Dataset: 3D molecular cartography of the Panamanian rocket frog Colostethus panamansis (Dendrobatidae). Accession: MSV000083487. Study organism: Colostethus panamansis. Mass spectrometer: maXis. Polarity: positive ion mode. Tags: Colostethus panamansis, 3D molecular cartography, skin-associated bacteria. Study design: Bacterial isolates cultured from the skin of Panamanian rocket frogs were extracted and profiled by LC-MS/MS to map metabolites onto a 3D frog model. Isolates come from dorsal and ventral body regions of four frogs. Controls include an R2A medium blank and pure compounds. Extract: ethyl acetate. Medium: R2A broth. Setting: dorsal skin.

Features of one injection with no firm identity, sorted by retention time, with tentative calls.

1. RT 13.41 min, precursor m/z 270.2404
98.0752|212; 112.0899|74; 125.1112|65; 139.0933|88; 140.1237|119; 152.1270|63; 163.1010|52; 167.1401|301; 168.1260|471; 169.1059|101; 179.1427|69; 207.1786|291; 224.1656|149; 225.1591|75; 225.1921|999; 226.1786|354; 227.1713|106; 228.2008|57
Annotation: Ion formula probably C16H32NO2+. This scan alone may not settle the call. Some main peaks are unassigned, so the spectrum may be mixed.

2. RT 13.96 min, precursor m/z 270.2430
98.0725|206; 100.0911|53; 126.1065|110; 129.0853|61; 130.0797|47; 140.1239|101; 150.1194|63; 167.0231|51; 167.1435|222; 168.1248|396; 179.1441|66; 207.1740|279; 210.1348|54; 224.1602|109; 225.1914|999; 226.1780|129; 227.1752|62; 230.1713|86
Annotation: Ion formula probably C16H32NO2+. Some main peaks are unassigned, so the spectrum may be mixed.

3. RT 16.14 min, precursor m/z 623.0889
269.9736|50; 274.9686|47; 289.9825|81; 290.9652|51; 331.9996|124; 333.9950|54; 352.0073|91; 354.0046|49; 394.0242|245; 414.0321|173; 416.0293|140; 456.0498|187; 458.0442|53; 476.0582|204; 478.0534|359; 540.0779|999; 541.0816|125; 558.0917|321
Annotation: Tentative formulas, best first: C18H29N2O18P2+ (100% of fragment height). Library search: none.

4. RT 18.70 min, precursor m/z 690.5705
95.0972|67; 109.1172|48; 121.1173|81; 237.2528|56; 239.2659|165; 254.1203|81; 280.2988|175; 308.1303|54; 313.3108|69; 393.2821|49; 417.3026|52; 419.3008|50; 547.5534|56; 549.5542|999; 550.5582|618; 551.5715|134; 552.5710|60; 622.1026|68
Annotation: Precursor loses C2H8NO4P to 549.5542. Tentative formulas, best first: C42H76NO6+ (65% of fragment height). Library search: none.

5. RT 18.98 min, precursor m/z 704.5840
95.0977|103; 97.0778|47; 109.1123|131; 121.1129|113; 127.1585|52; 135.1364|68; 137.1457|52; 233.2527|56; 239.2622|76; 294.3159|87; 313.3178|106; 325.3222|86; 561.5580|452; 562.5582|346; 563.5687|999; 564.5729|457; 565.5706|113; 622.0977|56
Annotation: Ion formula probably C43H78NO6+.
Fragment ions: 562.5582 C37H72NO2+; 561.5580 C38H73O2+; 294.3159 C20H40N+

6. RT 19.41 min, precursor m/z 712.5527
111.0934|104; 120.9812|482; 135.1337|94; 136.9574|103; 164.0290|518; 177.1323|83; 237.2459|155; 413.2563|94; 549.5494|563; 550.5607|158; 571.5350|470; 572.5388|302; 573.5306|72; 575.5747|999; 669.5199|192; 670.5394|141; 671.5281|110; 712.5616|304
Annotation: Precursor loses C2H2O to 670.5394, C2H8NO4P to 571.5350. Small ions: 111.0934 C6H11N2+. Formula: undetermined. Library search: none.

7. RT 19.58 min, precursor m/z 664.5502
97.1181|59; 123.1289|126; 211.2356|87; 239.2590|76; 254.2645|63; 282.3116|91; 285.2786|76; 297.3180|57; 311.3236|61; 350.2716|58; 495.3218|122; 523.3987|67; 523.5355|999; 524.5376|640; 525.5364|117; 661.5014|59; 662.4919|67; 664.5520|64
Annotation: Precursor loses C2H8NO4P to 523.5355. Tentative formulas, best first: C40H74NO6+ (55% of fragment height). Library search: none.

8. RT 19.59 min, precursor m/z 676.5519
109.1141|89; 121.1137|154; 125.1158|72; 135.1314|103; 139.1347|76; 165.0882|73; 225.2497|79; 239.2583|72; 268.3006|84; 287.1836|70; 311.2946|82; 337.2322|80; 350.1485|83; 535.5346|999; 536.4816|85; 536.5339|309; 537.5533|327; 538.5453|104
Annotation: Precursor loses C2H8NO4P to 535.5346. Formula: undetermined. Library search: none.

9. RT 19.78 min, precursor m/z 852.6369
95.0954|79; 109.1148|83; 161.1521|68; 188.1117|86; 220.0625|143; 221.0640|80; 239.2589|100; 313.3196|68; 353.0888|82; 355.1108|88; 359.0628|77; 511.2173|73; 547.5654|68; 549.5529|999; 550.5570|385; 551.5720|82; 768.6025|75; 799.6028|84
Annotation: Small ions: 161.1521 C9H21O2+. Formula: undetermined. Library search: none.

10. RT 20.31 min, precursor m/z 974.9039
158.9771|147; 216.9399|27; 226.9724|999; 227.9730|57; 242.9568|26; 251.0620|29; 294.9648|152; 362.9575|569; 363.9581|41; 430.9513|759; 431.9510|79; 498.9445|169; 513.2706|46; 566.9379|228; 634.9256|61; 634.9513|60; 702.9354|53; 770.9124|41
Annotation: Ion formula probably C62H120NO6+. This scan alone may not settle the call. Some main peaks are unassigned, so the spectrum may be mixed.

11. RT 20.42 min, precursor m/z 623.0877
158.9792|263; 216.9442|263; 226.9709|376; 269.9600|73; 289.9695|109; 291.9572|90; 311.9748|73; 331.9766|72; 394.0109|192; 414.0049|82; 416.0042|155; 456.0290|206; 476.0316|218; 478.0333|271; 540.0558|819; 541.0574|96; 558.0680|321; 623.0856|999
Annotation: Tentative formulas, best first: C18H29N2O18P2+ (100% of fragment height). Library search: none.

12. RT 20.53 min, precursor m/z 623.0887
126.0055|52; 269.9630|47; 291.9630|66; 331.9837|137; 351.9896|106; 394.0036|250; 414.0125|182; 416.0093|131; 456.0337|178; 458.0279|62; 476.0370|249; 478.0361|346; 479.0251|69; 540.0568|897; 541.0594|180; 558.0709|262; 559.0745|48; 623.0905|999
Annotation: Tentative formulas, best first: C18H29N2O18P2+ (100% of fragment height). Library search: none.

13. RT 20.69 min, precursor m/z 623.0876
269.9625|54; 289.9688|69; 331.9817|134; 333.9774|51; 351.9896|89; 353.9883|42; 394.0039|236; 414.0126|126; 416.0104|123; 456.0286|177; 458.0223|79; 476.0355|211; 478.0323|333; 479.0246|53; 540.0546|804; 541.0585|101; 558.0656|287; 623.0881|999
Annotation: Tentative formulas, best first: C18H29N2O18P2+ (100% of fragment height). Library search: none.

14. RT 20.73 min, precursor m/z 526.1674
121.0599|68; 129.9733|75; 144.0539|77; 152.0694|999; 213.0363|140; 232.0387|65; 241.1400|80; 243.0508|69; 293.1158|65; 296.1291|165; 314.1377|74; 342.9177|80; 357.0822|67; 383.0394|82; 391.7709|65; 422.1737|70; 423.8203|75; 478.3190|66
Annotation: Tentative formulas, best first: C22H28N3O12+ (71% of fragment height). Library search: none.
